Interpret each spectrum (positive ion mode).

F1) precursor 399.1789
303.1235|1.000 "C18H15N4O+ (C6H8O lost)";331.1182|0.417 "C19H15N4O2+ (C5H8 lost)";399.1794|0.243 "precursor";371.1812|0.234 "C23H23N4O+ (CO lost)";304.1238|0.206;133.0621|0.192;210.0868|0.178;209.0843|0.174
193.0639|0.172 "C14H9O+";183.0772|0.161;286.0953|0.160 "C18H12N3O+";259.0835|0.153 "C17H11N2O+";135.0815|0.128 "C9H11O+";332.1248|0.120
Ion C24H23N4O2+, likely [M+H]+ of C24H22N4O2; structure open. Confidence 0.75. Eluted at 371 s.
Chance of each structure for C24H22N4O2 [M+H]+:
  Nc1ncnc2c1c(-c1ccc(Oc3ccccc3)cc1)cn2C1CCC(=O)CC1, p=0.26
  O=CNc1ncnc2c1c(-c1ccc(Oc3ccccc3)cc1)cn2C1CCCC1 (in silico), p=0.11
  not listed, p=0.63

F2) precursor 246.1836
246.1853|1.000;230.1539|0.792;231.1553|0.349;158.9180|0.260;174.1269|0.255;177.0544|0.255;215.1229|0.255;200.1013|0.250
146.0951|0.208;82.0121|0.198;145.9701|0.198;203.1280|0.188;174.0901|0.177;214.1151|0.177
Tentative composition C16H24NO+. This scan alone may not settle the call. Some main peaks are unassigned, so the spectrum may be mixed. Eluted at 390 s.

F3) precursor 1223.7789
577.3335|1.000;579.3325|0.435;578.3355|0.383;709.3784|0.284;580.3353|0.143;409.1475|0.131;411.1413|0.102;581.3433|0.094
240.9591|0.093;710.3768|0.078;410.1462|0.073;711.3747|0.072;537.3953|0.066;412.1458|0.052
Ion formula C62H108KN10O12+; adduct and structure open. This ion alone may not settle the call. Some main peaks are unassigned, so the spectrum may be mixed. Eluted at 431 s.

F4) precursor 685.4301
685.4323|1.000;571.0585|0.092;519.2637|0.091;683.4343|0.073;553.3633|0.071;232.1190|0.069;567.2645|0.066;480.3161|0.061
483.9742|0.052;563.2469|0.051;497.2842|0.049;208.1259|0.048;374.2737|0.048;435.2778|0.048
Tentative composition C42H63NaO4P+. This ion alone may not settle the call. Eluted at 454 s.

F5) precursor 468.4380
311.2940|1.000 "C20H39O2+";368.3502|0.451 "C23H46NO2+";102.0921|0.387 "C5H12NO+";312.2950|0.263;369.3537|0.188;468.4372|0.151 "precursor";328.3204|0.133 "C20H42NO2+";313.3004|0.073
95.0839|0.061 "C7H11+";310.3167|0.053;329.3273|0.050;123.1177|0.040 "C9H15+";103.0944|0.033;370.3548|0.031
[M+H]+ of C29H57NO3; a weak lead is CCCCCCCCCCCCCCCCCC(=O)OCCN1C(C)(C)CC(O)CC1(C)C or something close to it. Likely class: Fatty Acyls. This scan alone may not settle the call. Confidence 0.66. Eluted at 385 s.
Chance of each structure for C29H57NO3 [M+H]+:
  CCCCCCCCCCCCCCCCCC(=O)OCCN1C(C)(C)CC(O)CC1(C)C, p=0.66
  not listed, p=0.34

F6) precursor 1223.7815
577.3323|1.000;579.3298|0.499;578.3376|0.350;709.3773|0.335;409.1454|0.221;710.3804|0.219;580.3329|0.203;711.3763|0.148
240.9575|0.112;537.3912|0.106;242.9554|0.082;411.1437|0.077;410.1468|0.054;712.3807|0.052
Ion formula C62H108KN10O12+; adduct and structure open. This ion alone may not settle the call. Some main peaks are unassigned, so the spectrum may be mixed. Eluted at 428 s.

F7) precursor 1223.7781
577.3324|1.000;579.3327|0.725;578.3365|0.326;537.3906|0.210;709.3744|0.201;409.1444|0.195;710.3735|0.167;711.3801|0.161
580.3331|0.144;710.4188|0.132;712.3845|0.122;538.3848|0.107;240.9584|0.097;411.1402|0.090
Ion formula C62H108KN10O12+; adduct and structure open. This ion alone may not settle the call. Some main peaks are unassigned, so the spectrum may be mixed. Eluted at 404 s.

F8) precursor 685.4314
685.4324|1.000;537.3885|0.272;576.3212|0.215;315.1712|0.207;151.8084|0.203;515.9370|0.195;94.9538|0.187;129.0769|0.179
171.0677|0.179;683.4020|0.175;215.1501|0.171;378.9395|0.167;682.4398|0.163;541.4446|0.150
Tentative composition C42H63NaO4P+. This ion alone may not settle the call. Eluted at 436 s.

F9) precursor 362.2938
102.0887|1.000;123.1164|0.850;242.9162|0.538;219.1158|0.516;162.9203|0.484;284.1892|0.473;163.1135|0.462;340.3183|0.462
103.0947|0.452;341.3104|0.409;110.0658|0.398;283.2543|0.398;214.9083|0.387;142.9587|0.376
Tentative composition C19H40NO5+. This scan alone may not settle the call. Some main peaks are unassigned, so the spectrum may be mixed. Eluted at 338 s.

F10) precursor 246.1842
230.1538|1.000 "C15H20NO+ (CH4 lost)";246.1857|0.695 "precursor";231.1602|0.427;215.1285|0.169;216.1381|0.159 "C14H18NO+ (C2H6 lost)";214.1235|0.120;174.1272|0.097 "C12H16N+ (C4H8O lost)";203.1263|0.075
189.1111|0.070;57.9721|0.050;174.0900|0.041 "C11H12NO+ (C5H12 lost)";230.0468|0.040;232.1663|0.040;203.1448|0.038
Tentative composition C16H24NO+. Confidence 0.83. Eluted at 387 s.

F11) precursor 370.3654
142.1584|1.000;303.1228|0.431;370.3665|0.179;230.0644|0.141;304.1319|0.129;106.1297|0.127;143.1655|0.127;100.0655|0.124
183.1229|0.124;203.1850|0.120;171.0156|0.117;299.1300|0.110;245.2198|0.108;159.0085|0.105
Tentative composition C23H48NO2+. This scan alone may not settle the call. Some main peaks are unassigned, so the spectrum may be mixed. Eluted at 361 s.

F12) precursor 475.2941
251.0451|1.000 "C12H12O4P+";307.1087|0.982 "C16H20O4P+";363.1718|0.448 "C20H28O4P+";364.1710|0.147;401.2225|0.131 "C24H34O3P+ (C4H10O lost)";308.1115|0.119;252.0483|0.112;345.1580|0.096 "C20H26O3P+"
147.1193|0.090;402.2313|0.089;346.1642|0.081;153.0706|0.075 "C12H9+";289.1009|0.074 "C16H18O3P+";473.3453|0.051
Tentatively bis(2,4-ditert-butylphenyl) hydrogen phosphate, CC(C)(C)c1ccc(OP(=O)(O)Oc2ccc(C(C)(C)C)cc2C(C)(C)C)c(C(C)(C)C)c1 (C28H43O4P, [M+H]+). Likely class: Organic phosphoric acids and derivatives. Confidence 0.67. Eluted at 454 s.
Chance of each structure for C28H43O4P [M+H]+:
  bis(2,4-ditert-butylphenyl) hydrogen phosphate, CC(C)(C)c1ccc(OP(=O)(O)Oc2ccc(C(C)(C)C)cc2C(C)(C)C)c(C(C)(C)C)c1, p=0.67
  not listed, p=0.33

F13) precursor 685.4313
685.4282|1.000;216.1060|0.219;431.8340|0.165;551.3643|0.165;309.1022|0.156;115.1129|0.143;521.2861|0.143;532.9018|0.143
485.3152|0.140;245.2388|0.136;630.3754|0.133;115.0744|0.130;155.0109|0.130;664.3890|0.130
Tentative composition C42H63NaO4P+. This ion alone may not settle the call. Eluted at 447 s.

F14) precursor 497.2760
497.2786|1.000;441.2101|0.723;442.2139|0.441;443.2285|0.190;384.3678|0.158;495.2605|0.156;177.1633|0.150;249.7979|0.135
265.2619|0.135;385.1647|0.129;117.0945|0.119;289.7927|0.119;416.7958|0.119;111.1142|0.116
Tentative composition C28H43NaO4P+. This ion alone may not settle the call. Eluted at 454 s.

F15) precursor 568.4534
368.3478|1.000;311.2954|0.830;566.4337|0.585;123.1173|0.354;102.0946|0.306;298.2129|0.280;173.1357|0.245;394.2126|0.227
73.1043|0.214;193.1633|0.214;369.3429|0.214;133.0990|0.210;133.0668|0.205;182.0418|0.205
Tentative composition C33H62NO6+. This scan alone may not settle the call. Eluted at 392 s.

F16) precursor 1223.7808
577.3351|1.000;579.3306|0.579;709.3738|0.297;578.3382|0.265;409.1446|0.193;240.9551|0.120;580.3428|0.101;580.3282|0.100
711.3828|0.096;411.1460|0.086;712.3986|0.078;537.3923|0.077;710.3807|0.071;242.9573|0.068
Ion formula C62H108KN10O12+; adduct and structure open. This ion alone may not settle the call. Some main peaks are unassigned, so the spectrum may be mixed. Eluted at 410 s.

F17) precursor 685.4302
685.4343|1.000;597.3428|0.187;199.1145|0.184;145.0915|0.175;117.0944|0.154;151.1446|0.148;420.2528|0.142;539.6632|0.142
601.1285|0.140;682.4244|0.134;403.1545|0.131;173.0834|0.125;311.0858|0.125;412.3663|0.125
Tentative composition C42H63NaO4P+. This ion alone may not settle the call. Eluted at 444 s.

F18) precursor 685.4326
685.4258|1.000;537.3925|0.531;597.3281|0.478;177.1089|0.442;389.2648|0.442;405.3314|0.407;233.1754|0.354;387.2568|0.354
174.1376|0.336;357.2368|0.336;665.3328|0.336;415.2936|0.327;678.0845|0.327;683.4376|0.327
Tentative composition C42H63NaO4P+. This ion alone may not settle the call. Eluted at 433 s.

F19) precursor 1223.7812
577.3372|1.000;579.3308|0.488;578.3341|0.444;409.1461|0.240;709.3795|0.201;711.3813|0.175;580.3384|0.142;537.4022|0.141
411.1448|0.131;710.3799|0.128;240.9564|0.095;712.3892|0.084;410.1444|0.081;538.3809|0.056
Ion formula C62H108KN10O12+; adduct and structure open. This ion alone may not settle the call. Some main peaks are unassigned, so the spectrum may be mixed. Eluted at 413 s.

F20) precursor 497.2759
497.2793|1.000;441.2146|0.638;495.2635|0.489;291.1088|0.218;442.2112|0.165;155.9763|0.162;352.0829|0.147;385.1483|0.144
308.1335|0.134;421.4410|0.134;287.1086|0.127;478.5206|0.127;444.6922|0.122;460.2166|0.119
Tentative composition C28H43NaO4P+. This ion alone may not settle the call. Eluted at 453 s.

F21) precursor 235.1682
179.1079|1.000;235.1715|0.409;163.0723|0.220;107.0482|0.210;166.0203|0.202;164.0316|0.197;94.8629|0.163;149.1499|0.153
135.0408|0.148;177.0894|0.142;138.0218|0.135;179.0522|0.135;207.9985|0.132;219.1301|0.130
Ion formula C15H23O2+; adduct and structure open. This scan alone may not settle the call. Some main peaks are unassigned, so the spectrum may be mixed. Eluted at 350 s.

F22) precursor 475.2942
251.0444|1.000 "C12H12O4P+";307.1078|0.650 "C16H20O4P+";363.1720|0.353 "C20H28O4P+";252.0497|0.254;308.1143|0.206;364.1722|0.118;147.1168|0.067 "C11H15+";473.3206|0.064
89.0120|0.046;175.0946|0.045;233.0314|0.044;229.1833|0.041;54.9983|0.040;242.9617|0.040
Tentatively bis(2,4-ditert-butylphenyl) hydrogen phosphate, CC(C)(C)c1ccc(OP(=O)(O)Oc2ccc(C(C)(C)C)cc2C(C)(C)C)c(C(C)(C)C)c1 (C28H43O4P, [M+H]+). Likely class: Organic phosphoric acids and derivatives. Confidence 0.67. Eluted at 451 s.
Chance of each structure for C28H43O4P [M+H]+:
  bis(2,4-ditert-butylphenyl) hydrogen phosphate, CC(C)(C)c1ccc(OP(=O)(O)Oc2ccc(C(C)(C)C)cc2C(C)(C)C)c(C(C)(C)C)c1, p=0.67
  not listed, p=0.33

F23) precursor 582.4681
368.3502|1.000 "C23H46NO2+";311.2932|0.660 "C20H39O2+";312.2939|0.257;369.3553|0.160;170.9386|0.154;123.1189|0.139;370.3570|0.139;582.4709|0.122 "precursor"
102.0916|0.115 "C5H12NO+";369.1927|0.109;394.3676|0.102 "C25H48NO2+";295.0886|0.091;317.2948|0.091;128.1041|0.090
Tentative composition C34H64NO6+. This scan alone may not settle the call. Confidence 0.75. Eluted at 408 s.

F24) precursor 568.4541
368.3508|1.000 "C23H46NO2+";311.2928|0.696 "C20H39O2+";102.0919|0.304 "C5H12NO+";369.3525|0.274;568.4517|0.255;123.1148|0.221 "C9H15+";312.2953|0.175;394.3772|0.155
109.0986|0.091;328.3192|0.085 "C20H42NO2+";450.4212|0.076;566.4482|0.075;313.2966|0.070;121.0973|0.066
Ion C33H62NO6+, likely [M+H]+ of C33H61NO6; structure open. This scan alone may not settle the call. Confidence 0.73. Eluted at 391 s.
Chance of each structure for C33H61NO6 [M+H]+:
  CCCCCCCCCCCCCCCCCC(=O)OCCN1C(C)(C)CC(OC(=O)CCC(=O)O)CC1(C)C (in silico), p=0.16
  not listed, p=0.84

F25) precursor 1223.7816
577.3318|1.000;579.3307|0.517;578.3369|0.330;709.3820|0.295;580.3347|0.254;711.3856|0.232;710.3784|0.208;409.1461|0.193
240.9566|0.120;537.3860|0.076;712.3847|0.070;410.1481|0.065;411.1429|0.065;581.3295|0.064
Ion formula C62H108KN10O12+; adduct and structure open. This ion alone may not settle the call. Some main peaks are unassigned, so the spectrum may be mixed. Eluted at 430 s.

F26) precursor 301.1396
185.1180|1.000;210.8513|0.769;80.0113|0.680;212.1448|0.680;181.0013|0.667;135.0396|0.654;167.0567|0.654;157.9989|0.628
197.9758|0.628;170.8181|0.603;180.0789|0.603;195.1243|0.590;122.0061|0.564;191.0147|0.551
Tentative composition C16H22NaO4+. This ion alone may not settle the call. Some main peaks are unassigned, so the spectrum may be mixed. Eluted at 368 s.

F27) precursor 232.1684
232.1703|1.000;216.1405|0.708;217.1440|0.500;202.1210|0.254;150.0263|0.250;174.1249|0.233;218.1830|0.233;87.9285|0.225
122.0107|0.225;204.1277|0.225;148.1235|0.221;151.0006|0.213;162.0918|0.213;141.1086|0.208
Tentative composition C15H22NO+. Some main peaks are unassigned, so the spectrum may be mixed. Eluted at 381 s.

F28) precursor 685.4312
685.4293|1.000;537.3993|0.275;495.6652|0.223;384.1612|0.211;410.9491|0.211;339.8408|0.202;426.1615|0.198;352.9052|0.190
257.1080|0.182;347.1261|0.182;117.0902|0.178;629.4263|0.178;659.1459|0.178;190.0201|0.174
Tentative composition C42H63NaO4P+. This ion alone may not settle the call. Eluted at 445 s.

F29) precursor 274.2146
258.1844|1.000 "C17H24NO+ (CH4 lost)";274.2144|0.722 "precursor";259.1902|0.434;244.1681|0.214 "C16H22NO+ (C2H6 lost)";174.0920|0.074 "C11H12NO+";230.1528|0.070 "C15H20NO+ (C3H8 lost)";231.1604|0.063;218.1478|0.056
260.1932|0.050;245.1722|0.044;249.1306|0.043;229.1524|0.037;243.1550|0.035;189.1464|0.030
Ion C18H28NO+, likely [M+H]+ of C18H27NO; structure open. This scan alone may not settle the call. Confidence 0.78. Eluted at 422 s.
Chance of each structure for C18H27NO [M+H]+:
  5,7-ditert-butyl-2-propan-2-yl-1,3-benzoxazole, CC(C)c1nc2cc(C(C)(C)C)cc(C(C)(C)C)c2o1, p=0.22
  CC(C)(C)c1cc(C2=NCCC2)cc(C(C)(C)C)c1O (in silico), p=0.10
  4,7-ditert-butyl-5-propan-2-ylfuro[2,3-c]pyridine, CC(C)c1nc(C(C)(C)C)c2occc2c1C(C)(C)C, p=0.03
  not listed, p=0.65

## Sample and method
MS platform: maXis
Sample metadata: run type: standard; extract: methanol; dose: 10 µM
Project: NIH Pharmacologically Active Library
